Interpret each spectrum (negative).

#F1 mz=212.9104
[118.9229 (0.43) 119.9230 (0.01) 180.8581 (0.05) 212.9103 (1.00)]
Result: Likely inorganic or metal-containing ion. Confidence 0.80. RT = 18.2 min Energy setting: 21.5.

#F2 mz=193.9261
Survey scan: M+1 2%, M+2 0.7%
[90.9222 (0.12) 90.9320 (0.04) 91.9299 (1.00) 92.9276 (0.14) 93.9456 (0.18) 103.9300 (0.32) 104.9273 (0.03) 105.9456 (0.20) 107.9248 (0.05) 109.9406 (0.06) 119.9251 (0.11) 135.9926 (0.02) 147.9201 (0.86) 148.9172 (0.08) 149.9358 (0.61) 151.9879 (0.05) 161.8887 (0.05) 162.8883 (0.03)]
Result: Likely inorganic or metal-containing ion. Confidence 0.80. RT = 18.2 min Energy setting: 21.5.

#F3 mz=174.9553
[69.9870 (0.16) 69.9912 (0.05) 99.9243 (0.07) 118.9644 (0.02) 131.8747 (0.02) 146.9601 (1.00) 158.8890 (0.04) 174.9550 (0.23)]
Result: Likely inorganic or metal-containing ion. A better scan would help confirm this. Confidence 0.78. RT = 18.2 min Energy setting: 21.5.

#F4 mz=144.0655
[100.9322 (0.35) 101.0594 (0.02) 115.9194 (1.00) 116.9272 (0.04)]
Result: Likely inorganic or metal-containing ion. Confidence 0.80. RT = 18.2 min Energy setting: 21.5.

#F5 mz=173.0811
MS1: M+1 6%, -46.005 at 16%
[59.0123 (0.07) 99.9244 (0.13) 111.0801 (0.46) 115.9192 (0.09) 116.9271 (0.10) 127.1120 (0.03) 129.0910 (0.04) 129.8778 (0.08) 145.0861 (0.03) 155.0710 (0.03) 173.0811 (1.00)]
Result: Likely inorganic or metal-containing ion. A better scan would help confirm this. Confidence 0.78. RT = 18.1 min Energy setting: 21.5.

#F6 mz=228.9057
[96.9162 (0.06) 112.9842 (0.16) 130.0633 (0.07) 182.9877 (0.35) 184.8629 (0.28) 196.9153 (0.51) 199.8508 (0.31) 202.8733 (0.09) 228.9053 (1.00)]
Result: Likely inorganic or metal-containing ion. Confidence 0.80. The spectrum may be mixed. RT = 18.2 min Energy setting: 21.5.

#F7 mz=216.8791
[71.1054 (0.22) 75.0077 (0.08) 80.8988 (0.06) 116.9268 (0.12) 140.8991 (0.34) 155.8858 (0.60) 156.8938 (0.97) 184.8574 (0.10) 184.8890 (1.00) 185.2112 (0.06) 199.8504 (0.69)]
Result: Likely inorganic or metal-containing ion. Confidence 0.80. The spectrum may be mixed. RT = 18.2 min Energy setting: 21.5.

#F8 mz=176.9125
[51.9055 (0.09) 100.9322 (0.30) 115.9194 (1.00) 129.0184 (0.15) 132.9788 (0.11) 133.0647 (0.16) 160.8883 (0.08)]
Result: Likely inorganic or metal-containing ion. Confidence 0.80. RT = 18.2 min Energy setting: 21.5.

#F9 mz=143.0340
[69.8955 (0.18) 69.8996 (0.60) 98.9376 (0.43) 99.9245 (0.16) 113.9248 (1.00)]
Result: Likely inorganic or metal-containing ion. A better scan would help confirm this. Confidence 0.78. The spectrum may be mixed. RT = 18.2 min Energy setting: 21.5.

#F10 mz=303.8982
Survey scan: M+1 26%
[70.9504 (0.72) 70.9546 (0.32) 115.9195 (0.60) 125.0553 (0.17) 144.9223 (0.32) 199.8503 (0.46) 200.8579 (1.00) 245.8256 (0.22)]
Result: Likely inorganic or metal-containing ion. Confidence 0.80. RT = 18.2 min Energy setting: 21.5.

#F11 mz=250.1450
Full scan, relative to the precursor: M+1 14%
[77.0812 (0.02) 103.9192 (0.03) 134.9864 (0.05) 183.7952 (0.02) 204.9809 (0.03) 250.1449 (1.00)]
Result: Likely inorganic or metal-containing ion. A better scan would help confirm this. Confidence 0.78. RT = 18.1 min Energy setting: 21.5.

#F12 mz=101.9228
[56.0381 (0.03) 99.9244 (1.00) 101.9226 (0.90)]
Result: Likely inorganic or metal-containing ion. A better scan would help confirm this. Confidence 0.78. The spectrum may be mixed. RT = 18.2 min Energy setting: 21.5.

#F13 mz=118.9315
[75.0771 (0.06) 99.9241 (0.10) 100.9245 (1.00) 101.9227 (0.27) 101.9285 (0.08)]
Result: Likely inorganic or metal-containing ion. Confidence 0.80. The spectrum may be mixed. RT = 18.2 min Energy setting: 21.5.

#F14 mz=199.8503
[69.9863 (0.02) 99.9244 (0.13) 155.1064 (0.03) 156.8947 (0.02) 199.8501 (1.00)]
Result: Likely inorganic or metal-containing ion. Confidence 0.65. RT = 18.2 min Energy setting: 21.5.

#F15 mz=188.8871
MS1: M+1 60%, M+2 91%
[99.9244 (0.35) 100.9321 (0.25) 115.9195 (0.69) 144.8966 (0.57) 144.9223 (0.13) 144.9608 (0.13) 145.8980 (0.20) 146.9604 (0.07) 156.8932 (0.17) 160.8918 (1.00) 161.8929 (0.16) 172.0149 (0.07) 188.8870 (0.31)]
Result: Likely inorganic or metal-containing ion. Confidence 0.80. RT = 18.2 min Energy setting: 21.5.

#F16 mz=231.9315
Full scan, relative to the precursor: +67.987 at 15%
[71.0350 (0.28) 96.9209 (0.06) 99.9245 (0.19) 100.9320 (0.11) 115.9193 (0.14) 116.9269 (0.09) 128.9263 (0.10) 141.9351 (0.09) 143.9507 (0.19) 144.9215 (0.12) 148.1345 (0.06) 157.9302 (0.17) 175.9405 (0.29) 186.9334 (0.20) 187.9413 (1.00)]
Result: Likely inorganic or metal-containing ion. Confidence 0.80. RT = 18.1 min Energy setting: 21.5.

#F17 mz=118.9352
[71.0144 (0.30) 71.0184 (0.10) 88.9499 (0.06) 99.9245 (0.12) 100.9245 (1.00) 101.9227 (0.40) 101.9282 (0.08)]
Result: Likely inorganic or metal-containing ion. A better scan would help confirm this. Confidence 0.78. The spectrum may be mixed. RT = 18.2 min Energy setting: 21.5.

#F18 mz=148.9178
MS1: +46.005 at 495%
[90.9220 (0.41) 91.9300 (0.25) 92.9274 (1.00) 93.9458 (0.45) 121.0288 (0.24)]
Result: Likely inorganic or metal-containing ion. Confidence 0.80. RT = 18.1 min Energy setting: 21.5.

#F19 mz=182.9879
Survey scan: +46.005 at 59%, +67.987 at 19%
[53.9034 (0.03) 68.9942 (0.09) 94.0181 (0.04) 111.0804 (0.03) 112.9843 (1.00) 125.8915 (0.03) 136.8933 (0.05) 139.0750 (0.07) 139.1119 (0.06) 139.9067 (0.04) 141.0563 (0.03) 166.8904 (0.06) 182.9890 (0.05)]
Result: Likely inorganic or metal-containing ion. Confidence 0.80. RT = 18.2 min Energy setting: 21.5.

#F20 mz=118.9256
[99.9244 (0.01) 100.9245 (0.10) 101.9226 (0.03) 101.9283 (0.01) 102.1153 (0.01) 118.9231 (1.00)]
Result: Likely inorganic or metal-containing ion. Confidence 0.80. The spectrum may be mixed. RT = 18.2 min Energy setting: 21.5.

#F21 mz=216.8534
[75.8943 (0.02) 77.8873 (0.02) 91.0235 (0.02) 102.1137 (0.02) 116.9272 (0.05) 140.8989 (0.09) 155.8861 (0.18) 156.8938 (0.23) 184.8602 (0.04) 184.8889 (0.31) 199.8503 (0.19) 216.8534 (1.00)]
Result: Likely inorganic or metal-containing ion. Confidence 0.80. RT = 18.1 min Energy setting: 21.5.

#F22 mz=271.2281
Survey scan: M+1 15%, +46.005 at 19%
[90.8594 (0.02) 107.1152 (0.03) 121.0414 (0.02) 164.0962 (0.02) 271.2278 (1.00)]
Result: Ion formula probably C16H31O3-. RT = 18.2 min Energy setting: 21.5.

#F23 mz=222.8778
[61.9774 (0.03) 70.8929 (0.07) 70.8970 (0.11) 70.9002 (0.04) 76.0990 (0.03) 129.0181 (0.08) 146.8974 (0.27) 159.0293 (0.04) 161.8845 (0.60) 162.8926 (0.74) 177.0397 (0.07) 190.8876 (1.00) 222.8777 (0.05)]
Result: Likely inorganic or metal-containing ion. Confidence 0.80. RT = 18.2 min Energy setting: 21.5.

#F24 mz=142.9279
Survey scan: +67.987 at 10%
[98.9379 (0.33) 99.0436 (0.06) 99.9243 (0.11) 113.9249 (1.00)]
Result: Likely inorganic or metal-containing ion. Confidence 0.80. RT = 18.2 min Energy setting: 21.5.

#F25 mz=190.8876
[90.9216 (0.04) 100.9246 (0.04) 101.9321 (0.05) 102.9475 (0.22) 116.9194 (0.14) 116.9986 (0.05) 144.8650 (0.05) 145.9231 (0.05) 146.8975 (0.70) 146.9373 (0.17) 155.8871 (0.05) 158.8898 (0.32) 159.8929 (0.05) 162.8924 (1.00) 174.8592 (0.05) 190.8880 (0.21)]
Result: Likely inorganic or metal-containing ion. Confidence 0.80. The spectrum may be mixed. RT = 18.2 min Energy setting: 21.5.

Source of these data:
Organism or sample type: Solanum lycopersicum
Mass spectrometer: Thermo Q Exactive Plus Orbitrap
Preparation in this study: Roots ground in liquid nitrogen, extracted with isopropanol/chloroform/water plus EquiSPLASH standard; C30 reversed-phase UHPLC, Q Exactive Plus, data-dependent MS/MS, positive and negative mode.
Method: C30 reversed phase, negative mode
Material: roots
Strain: Moneymaker
Treatment: hypoxia (48 h waterlogging)
Extract: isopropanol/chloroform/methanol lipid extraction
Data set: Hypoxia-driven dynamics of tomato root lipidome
